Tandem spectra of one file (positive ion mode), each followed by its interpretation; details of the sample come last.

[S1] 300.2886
83.0489 <3> = C5H7O+ | 95.0874 <4> | 107.0846 <3> = C8H11+ | 199.1008 <3> | 232.1358 <4> | 240.2696 <6> | 252.2064 <4> | 253.1770 <3> | 254.2800 <19> | 270.2770 <36> = C17H36NO+ | 271.2826 <5> | 282.2783 <21> = C18H36NO+ | 298.3199 <4> | 300.2899 <100> = precursor
Identity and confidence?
Ion C18H38NO2+, likely [M+H]+ of C18H37NO2; structure open. Confidence 0.71. Elutes at 7.1 min.

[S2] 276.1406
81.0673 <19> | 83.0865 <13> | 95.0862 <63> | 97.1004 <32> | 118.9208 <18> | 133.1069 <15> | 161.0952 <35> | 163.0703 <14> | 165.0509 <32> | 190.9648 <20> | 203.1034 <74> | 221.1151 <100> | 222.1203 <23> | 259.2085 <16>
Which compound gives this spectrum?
Small ions: 97.1004 C7H13+. Elutes at 7.2 min.

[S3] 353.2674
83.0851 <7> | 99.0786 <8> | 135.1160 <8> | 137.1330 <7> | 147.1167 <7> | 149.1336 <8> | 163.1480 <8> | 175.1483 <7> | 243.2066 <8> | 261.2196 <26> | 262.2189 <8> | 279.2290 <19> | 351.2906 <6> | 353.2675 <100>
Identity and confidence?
The ion is C21H37O4+. Elutes at 7.3 min.

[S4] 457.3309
149.0943 <13> = C10H13O+ | 161.1311 <10> = C12H17+ | 163.1466 <10> = C12H19+ | 177.1633 <11> = C13H21+ | 187.1468 <13> = C14H19+ | 189.1635 <11> = C14H21+ | 201.1629 <11> = C15H21+ | 393.3136 <18> = C28H41O+ | 411.3232 <26> = C28H43O2+ | 421.3079 <14> = C29H41O2+ | 437.3425 <19> | 439.3199 <18> = C29H43O3+ | 455.3521 <16> | 457.3301 <100> = precursor
Identity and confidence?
Ion C29H45O4+, likely [M+H]+ of C29H44O4; structure open. Confidence 0.78. Elutes at 7.3 min.

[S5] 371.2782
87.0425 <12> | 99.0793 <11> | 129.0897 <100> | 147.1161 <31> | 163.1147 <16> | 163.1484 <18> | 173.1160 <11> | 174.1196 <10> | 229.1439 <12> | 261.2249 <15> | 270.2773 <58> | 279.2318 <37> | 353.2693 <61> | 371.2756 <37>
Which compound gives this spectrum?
Ion formula probably C21H39O5+. A better scan would help confirm this. Elutes at 7.3 min.

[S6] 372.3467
109.0995 <3> | 123.1164 <3> = C9H15+ | 129.0902 <34> = C7H13O2+ | 130.0944 <7> | 184.0758 <3> | 245.1345 <5> | 270.2792 <29> = C17H36NO+ | 279.2291 <11> | 280.2314 <3> | 310.3113 <3> | 353.2679 <17> | 354.2813 <4> | 355.2305 <3> | 372.3459 <100> = precursor
Best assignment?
Ion formula probably C22H46NO3+. Confidence 0.66. Elutes at 7.4 min.

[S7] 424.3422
81.0694 <3> = C6H9+ | 85.0277 <27> = C4H5O2+ | 95.0838 <3> | 109.1015 <4> = C8H13+ | 125.0963 <3> = C8H13O+ | 133.1031 <4> | 144.0992 <3> | 177.1633 <3> = C13H21+ | 189.1619 <7> = C14H21+ | 219.1659 <3> | 233.1898 <3> = C16H25O+ | 337.2054 <3> | 409.3535 <3> | 424.3422 <100> = precursor
What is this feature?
Ion formula probably C25H46NO4+. Confidence 0.90. Elutes at 7.4 min.

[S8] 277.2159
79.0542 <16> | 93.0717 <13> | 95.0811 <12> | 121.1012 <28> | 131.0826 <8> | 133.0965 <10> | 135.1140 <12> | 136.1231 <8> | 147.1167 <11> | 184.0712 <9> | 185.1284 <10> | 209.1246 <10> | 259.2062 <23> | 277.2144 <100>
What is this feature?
Small ions: 147.1167 C11H15+, 121.1012 C9H13+, 79.0542 C6H7+. Elutes at 7.4 min.

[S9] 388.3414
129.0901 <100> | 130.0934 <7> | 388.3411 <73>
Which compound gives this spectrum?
Candidate ion formulas, none certain: C22H46NO4+ (47% of fragment height). Elutes at 7.4 min.

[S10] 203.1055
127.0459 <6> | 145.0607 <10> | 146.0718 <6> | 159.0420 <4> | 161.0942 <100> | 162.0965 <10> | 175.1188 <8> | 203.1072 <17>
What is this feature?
The ion is C13H15O2+. A better scan would help confirm this. Some main peaks are unassigned, so the spectrum may be mixed. Elutes at 7.5 min.

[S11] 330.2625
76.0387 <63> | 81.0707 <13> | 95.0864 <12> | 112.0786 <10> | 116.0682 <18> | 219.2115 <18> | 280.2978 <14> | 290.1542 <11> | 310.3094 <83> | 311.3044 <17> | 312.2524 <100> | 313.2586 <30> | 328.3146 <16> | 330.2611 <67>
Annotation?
Tentatively 3-hydroxyhexadecanoyl glycine, CCCCCCCCCCCCCC(O)CC(=O)NCC(=O)O or a related isomer (C18H35NO4, [M+H]+). Elutes at 7.5 min.

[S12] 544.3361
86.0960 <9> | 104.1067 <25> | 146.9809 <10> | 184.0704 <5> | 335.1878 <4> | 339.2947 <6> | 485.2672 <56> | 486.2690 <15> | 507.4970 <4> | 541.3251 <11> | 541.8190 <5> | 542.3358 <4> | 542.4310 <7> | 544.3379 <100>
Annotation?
The ion is C26H52NNaO7P+. Elutes at 7.6 min.

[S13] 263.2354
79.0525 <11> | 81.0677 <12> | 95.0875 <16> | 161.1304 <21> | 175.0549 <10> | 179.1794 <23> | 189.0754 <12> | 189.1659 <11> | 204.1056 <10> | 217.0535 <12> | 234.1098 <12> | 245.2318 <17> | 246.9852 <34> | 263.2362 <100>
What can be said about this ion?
Ion formula probably C18H31O+. A better scan would help confirm this. Some main peaks are unassigned, so the spectrum may be mixed. Elutes at 7.6 min.

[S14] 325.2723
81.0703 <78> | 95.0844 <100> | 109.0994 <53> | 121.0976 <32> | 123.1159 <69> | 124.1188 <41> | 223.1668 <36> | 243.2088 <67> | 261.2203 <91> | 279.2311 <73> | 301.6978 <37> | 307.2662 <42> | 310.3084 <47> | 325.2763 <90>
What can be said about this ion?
Neutral losses: C2H6O to 279.2311. Candidate ion formulas, none certain: C20H37O3+ (60% of fragment height). Assuming C20H37O3+: fragments: 279.2311 C18H31O2+, 261.2203 C18H29O+, 243.2088 C18H27+, 223.1668 C14H23O2+, 123.1159 C9H15+, 95.0844 C7H11+, 81.0703 C6H9+. Elutes at 7.6 min.

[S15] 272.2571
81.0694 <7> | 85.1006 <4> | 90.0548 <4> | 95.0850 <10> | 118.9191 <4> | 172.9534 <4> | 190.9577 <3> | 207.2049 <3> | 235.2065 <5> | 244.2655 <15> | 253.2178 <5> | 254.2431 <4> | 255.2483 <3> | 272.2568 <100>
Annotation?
Ion formula probably C16H34NO2+. Elutes at 7.7 min.

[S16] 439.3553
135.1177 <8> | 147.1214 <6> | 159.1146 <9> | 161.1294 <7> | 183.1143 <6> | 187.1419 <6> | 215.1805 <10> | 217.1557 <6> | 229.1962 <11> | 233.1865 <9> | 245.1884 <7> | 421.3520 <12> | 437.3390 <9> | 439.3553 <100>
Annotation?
The ion is C30H47O2+. A better scan would help confirm this. Elutes at 7.7 min.

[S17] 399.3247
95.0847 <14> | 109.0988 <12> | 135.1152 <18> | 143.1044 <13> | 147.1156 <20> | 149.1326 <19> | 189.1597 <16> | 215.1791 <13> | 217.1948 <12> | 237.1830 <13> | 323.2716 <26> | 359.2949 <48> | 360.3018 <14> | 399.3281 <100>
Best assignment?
Candidate ion formulas, none certain: C27H43O2+ (57% of fragment height). Assuming C27H43O2+: assigned ions: 359.2949 C24H39O2+, 323.2716 C24H35+, 237.1830 C15H25O2+, 217.1948 C16H25+, 215.1791 C16H23+, 149.1326 C11H17+, 147.1156 C11H15+, 135.1152 C10H15+, 95.0847 C7H11+. Elutes at 7.8 min.

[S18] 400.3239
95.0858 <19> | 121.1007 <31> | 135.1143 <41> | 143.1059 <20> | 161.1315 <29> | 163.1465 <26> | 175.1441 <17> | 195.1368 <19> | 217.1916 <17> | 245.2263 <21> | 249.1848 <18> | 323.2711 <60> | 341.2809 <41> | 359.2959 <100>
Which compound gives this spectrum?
Small ions: 161.1315 C12H17+, 121.1007 C9H13+, 95.0858 C7H11+. Elutes at 7.8 min.

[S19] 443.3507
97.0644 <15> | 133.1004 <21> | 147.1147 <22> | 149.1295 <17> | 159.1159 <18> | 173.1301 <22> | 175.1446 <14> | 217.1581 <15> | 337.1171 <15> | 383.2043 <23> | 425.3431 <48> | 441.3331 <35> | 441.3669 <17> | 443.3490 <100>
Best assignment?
The ion is C29H47O3+. Elutes at 7.8 min.

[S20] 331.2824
81.0710 <16> | 83.0846 <34> = C6H11+ | 85.1012 <30> = C6H13+ | 97.1002 <17> = C7H13+ | 107.0871 <13> | 231.1578 <31> = C12H23O4+ | 235.1579 <19> | 239.2362 <100> = C16H31O+ | 240.2421 <15> | 240.2747 <21> | 267.1586 <17> | 282.1060 <13> | 299.2007 <19> | 313.2733 <79> = C19H37O3+
Annotation?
Ion C19H39O4+, likely [M+H]+ of C19H38O4; structure open. Confidence 0.70. Elutes at 7.9 min.

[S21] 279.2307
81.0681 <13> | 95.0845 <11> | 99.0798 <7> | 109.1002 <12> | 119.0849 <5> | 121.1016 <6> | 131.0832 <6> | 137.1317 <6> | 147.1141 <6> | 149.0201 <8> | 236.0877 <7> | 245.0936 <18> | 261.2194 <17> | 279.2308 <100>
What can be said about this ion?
The ion is C18H31O2+. Elutes at 7.9 min.

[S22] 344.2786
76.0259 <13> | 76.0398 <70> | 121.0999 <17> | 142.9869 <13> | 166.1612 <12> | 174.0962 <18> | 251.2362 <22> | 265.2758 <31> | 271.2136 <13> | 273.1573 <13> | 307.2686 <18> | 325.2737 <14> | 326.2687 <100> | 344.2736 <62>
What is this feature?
Neutral losses: H2O to 326.2687. Candidate ion formulas, none certain: C19H38NO4+ (46% of fragment height). Top candidate: [M+H]+ of C19H37NO4. Assuming C19H38NO4+: assigned ions: 326.2687 C19H36NO3+, 251.2362 C17H31O+, 121.0999 C9H13+, 76.0398 C2H6NO2+. Elutes at 8.0 min.

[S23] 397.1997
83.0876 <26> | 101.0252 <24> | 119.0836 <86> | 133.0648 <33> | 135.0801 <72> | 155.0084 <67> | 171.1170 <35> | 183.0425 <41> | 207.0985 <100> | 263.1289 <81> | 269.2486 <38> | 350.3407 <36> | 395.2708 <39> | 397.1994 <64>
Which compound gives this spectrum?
Ion formula probably C24H29O5+. Some main peaks are unassigned, so the spectrum may be mixed. Elutes at 8.0 min.

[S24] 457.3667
121.1007 <13> = C9H13+ | 135.1148 <14> | 161.1318 <16> = C12H17+ | 163.1464 <14> = C12H19+ | 173.1331 <14> | 175.1479 <14> = C13H19+ | 201.1626 <16> = C15H21+ | 203.1800 <13> | 261.1841 <13> = C17H25O2+ | 421.3419 <18> = C30H45O+ | 437.3385 <22> | 441.3249 <14> | 455.3480 <43> | 457.3639 <100> = precursor
What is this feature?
The ion is C30H49O3+. Confidence 1.00. Elutes at 8.1 min.

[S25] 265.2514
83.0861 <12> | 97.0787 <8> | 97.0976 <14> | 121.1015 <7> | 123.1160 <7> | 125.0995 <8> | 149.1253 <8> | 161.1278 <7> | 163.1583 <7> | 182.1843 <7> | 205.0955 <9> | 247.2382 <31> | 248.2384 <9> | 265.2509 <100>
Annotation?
The ion is C18H33O+. Elutes at 8.2 min.

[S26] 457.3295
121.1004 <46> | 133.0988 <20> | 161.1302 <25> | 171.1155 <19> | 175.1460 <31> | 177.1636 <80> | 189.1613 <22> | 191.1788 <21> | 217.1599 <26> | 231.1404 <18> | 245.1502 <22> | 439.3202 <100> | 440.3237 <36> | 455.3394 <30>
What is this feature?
The ion is C29H45O4+. A better scan would help confirm this. Elutes at 8.2 min.

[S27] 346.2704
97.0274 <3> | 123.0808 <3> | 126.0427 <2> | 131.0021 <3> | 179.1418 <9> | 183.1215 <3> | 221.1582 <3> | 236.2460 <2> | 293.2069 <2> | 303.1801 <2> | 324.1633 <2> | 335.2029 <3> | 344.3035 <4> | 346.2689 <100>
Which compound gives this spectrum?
Ion formula probably C20H37NNaO2+. Another ion of the same compound would help confirm this. Elutes at 8.3 min.

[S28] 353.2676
93.0698 <11> = C7H9+ | 95.0850 <17> = C7H11+ | 109.0992 <13> | 121.1007 <21> = C9H13+ | 131.0856 <10> = C10H11+ | 135.1155 <19> = C10H15+ | 137.1322 <11> = C10H17+ | 149.1306 <14> | 163.1485 <12> | 243.2090 <28> = C18H27+ | 261.2199 <100> = C18H29O+ | 262.2236 <12> | 335.2581 <12> = C21H35O3+ | 353.2663 <80> = precursor
What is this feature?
Tentatively the lipid MG 18:3 (C21H36O4, [M+H]+). Confidence 0.52. Elutes at 8.3 min.

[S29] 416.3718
120.0780 <4> | 121.0942 <5> | 123.0453 <5> | 129.0906 <73> = C7H13O2+ | 201.1567 <5> | 223.1596 <6> | 254.0195 <4> | 270.2700 <5> | 271.8848 <4> | 285.2439 <4> | 294.2783 <4> | 400.3279 <5> | 414.4054 <5> | 416.3721 <100> = precursor
Best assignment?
Ion formula probably C24H50NO4+. Class: Fatty Acyls. Confidence 0.73. Elutes at 8.4 min.

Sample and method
Source: Mus musculus
Mass spectrometer: maXis
Preparation in this study: Tissue and biofluid extracts analysed by LC-MS/MS on a Bruker maXis qTOF; dilution series and pooled mixes included as quality controls.
Study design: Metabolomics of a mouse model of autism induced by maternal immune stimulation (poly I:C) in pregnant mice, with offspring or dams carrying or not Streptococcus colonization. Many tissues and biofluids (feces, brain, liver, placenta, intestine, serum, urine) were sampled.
This injection: material: feces
Project: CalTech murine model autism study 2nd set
